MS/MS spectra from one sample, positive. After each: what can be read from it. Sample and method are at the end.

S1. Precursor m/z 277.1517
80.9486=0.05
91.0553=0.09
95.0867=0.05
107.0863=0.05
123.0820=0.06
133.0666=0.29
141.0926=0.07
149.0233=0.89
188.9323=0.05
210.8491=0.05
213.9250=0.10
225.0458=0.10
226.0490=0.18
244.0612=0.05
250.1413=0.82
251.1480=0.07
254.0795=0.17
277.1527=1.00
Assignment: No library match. Formula: undetermined. Precursor loses HCN to 250.1413. Fragments with one fitting formula: 107.0863 C8H11+. Eluted at 3.7 min.

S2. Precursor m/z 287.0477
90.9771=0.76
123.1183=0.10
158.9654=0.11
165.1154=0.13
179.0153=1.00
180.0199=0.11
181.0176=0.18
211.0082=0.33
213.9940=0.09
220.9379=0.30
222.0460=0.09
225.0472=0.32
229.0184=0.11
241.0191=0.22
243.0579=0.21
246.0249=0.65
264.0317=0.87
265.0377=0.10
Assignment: Probably not a sample metabolite as such: iron adduct ion, FeC13H15N2O2+. (p = 0.63). Eluted at 3.7 min.

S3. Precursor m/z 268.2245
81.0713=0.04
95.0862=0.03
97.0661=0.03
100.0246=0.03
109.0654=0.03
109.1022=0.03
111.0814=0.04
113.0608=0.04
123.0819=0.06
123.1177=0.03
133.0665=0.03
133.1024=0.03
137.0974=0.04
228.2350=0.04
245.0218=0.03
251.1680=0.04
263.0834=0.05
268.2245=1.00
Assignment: Tentative composition C14H31NNaO2+. This ion alone may not settle the call. Eluted at 3.7 min.

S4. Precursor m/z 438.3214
81.0710=0.02
115.0765=0.02
195.1406=0.06
298.1704=0.02
298.2012=0.31 C16H28NO4+
299.2102=0.05
338.1944=0.03
338.2325=0.81 C19H32NO4+
339.2354=0.20
438.3212=1.00 precursor
Assignment: Tentative composition C25H44NO5+. This ion alone may not settle the call. (p = 0.51). Eluted at 3.7 min.

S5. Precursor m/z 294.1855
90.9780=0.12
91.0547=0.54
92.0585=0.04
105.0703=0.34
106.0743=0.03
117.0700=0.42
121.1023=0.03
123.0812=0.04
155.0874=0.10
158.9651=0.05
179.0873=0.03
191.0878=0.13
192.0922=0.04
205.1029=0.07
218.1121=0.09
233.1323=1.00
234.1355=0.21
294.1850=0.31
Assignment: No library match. Ranked ion formulas (unconfirmed): C20H24NO+ (46% of fragment height). Top candidate: [M+H]+ of C20H23NO. If C20H24NO+: fragments: 233.1323 C18H17+, 123.0812 C8H11O+, 117.0700 C9H9+, 105.0703 C8H9+, 91.0547 C7H7+. Eluted at 3.9 min.

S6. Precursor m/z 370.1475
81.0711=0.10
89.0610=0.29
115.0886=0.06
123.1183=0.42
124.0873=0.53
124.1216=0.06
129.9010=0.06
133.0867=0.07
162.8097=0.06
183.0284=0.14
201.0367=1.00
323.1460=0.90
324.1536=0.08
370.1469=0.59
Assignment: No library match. Formula: undetermined. Fragments with one fitting formula: 133.0867 C6H13O3+, 124.0873 C6H10N3+. Eluted at 3.9 min.

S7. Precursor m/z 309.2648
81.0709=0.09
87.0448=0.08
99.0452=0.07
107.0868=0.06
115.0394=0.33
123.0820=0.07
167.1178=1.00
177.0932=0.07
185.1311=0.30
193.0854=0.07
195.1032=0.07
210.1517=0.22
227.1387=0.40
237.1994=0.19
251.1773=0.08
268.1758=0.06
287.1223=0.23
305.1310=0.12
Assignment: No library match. Formula: undetermined. Fragments with one fitting formula: 87.0448 C4H7O2+. Eluted at 4.0 min.

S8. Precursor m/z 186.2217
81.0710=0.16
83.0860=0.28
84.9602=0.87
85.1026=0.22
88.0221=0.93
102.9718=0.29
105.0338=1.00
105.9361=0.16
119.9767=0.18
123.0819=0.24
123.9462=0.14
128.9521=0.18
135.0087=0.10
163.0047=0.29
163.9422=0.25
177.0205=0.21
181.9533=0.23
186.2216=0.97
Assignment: Tentative composition C12H28N+. The call may need more than this one scan. Some main peaks are unassigned, so the spectrum may be mixed. Eluted at 4.5 min.

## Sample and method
Listed for the study as a whole: Homo sapiens, environmental samples
Acquired on: Orbitrap (Q-Exactive)
Preparation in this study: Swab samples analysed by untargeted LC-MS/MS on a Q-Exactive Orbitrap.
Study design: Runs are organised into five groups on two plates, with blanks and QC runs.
Sample: material: swab
